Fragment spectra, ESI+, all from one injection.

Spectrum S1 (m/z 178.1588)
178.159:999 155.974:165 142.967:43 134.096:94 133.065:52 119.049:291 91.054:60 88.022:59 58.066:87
Tentative composition C12H20N+. RT = 4.4 min

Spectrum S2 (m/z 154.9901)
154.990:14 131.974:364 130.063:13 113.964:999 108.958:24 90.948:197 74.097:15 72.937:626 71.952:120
Reads as inorganic or metal-containing ion. RT = 3.8 min

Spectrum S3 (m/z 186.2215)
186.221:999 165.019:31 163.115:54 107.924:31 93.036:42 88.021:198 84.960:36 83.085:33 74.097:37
The ion is C12H28N+. RT = 3.9 min

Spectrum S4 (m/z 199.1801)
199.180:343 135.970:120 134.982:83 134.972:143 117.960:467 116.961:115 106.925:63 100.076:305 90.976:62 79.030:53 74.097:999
Ion C11H23N2O+, likely [M+H]+ of C11H22N2O; structure open. Class: Organic carbonic acids and derivatives. RT = 4.8 min.
Structure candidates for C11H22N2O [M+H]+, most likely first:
- 0.49 3-cyclohexyl-1,1-diethylurea, CCN(CC)C(=O)NC1CCCCC1
- 0.51 something else
Peak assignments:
- m/z 199.180 precursor
- m/z 100.076 C5H10NO+ (C6H13N lost)
- m/z 74.097 C4H12N+

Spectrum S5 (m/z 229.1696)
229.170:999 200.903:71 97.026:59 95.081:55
Tentative composition C15H21N2+. This ion alone may not settle the call. RT = 3.9 min

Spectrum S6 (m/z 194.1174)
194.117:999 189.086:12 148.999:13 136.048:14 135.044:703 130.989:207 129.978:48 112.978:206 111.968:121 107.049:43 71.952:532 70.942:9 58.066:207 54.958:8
Ion C11H16NO2+, likely [M]+ of C11H16NO2; structure open. RT = 4.0 min

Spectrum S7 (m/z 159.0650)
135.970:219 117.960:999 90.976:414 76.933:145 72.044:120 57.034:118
Reads as inorganic or metal-containing ion. RT = 3.9 min

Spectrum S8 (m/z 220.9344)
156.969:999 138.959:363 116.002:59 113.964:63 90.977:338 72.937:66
Reads as inorganic or metal-containing ion. RT = 4.7 min

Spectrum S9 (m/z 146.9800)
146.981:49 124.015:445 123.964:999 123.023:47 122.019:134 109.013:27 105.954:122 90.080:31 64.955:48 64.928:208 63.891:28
Reads as inorganic or metal-containing ion. A better scan would help confirm this. RT = 4.3 min

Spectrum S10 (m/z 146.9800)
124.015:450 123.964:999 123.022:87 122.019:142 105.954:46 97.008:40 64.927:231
Reads as inorganic or metal-containing ion. A better scan would help confirm this. RT = 3.7 min

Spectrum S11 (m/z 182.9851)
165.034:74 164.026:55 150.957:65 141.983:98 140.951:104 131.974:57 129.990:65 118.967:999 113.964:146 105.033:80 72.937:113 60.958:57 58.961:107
Reads as inorganic or metal-containing ion. RT = 3.7 min

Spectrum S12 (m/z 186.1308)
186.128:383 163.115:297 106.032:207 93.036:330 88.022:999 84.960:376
Ion C10H20NS+, likely [M+H]+ of C10H19NS; structure open. RT = 4.0 min

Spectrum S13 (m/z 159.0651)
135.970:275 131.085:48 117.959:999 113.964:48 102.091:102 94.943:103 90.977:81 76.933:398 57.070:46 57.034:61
Reads as inorganic or metal-containing ion. A better scan would help confirm this. RT = 4.8 min

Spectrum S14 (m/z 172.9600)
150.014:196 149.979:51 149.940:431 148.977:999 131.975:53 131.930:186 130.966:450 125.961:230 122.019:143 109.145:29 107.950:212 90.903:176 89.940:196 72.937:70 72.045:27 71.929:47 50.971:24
Reads as inorganic or metal-containing ion. RT = 4.8 min

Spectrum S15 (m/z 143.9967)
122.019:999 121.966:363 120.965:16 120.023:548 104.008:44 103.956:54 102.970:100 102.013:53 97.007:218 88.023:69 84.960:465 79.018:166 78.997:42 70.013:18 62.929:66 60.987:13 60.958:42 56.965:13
Reads as inorganic or metal-containing ion. A better scan would help confirm this. RT = 3.9 min

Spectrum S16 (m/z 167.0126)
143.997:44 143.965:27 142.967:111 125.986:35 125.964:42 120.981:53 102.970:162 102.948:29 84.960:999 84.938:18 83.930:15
Reads as inorganic or metal-containing ion. RT = 4.7 min

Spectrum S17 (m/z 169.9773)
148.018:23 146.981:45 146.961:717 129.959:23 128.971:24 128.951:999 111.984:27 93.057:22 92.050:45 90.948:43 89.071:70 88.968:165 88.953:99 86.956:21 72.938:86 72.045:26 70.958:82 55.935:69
Reads as inorganic or metal-containing ion. RT = 4.1 min

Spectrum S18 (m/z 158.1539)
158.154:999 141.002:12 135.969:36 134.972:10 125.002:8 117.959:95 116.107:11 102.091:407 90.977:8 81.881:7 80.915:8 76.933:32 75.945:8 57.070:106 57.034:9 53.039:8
Ion C9H20NO+, likely [M+H]+ of C9H19NO; structure open. A better scan would help confirm this. RT = 4.5 min.
Peak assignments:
- m/z 158.154 precursor
- m/z 102.091 C5H12NO+ (C4H8 lost)
- m/z 57.070 C4H9+

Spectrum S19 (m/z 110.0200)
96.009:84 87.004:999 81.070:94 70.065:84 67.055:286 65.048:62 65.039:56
Not annotated. RT = 3.6 min

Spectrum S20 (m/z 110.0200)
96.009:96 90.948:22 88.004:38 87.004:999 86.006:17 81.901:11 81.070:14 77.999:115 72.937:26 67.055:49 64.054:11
Probably not a sample metabolite as such: magnesium adduct ion, MgC2H4N3O+. A better scan would help confirm this. RT = 4.8 min

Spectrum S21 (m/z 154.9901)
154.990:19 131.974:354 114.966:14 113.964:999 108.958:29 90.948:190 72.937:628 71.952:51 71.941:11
Reads as inorganic or metal-containing ion. RT = 4.8 min

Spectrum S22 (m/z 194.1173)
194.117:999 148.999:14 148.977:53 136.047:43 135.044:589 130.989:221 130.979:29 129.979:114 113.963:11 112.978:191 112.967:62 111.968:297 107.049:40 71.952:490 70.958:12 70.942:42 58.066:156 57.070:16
Ion C11H16NO2+, likely [M]+ of C11H16NO2; structure open. RT = 4.7 min

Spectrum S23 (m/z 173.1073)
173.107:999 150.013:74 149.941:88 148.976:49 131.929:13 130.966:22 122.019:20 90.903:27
Reads as inorganic or metal-containing ion. A better scan would help confirm this. RT = 3.9 min

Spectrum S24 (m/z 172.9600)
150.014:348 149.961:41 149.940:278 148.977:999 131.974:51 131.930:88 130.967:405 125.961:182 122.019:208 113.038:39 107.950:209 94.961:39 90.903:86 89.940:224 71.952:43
Reads as inorganic or metal-containing ion. RT = 4.5 min

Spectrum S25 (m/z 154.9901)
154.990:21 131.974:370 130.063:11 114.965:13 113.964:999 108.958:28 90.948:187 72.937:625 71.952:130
Reads as inorganic or metal-containing ion. RT = 4.4 min

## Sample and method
Acquired on: Q Exactive
Sample: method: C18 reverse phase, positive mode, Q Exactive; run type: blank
Dataset: CMI - SEED - Cecum Metabolomics
Tags: rat, cecum, SEED, CMI
MassIVE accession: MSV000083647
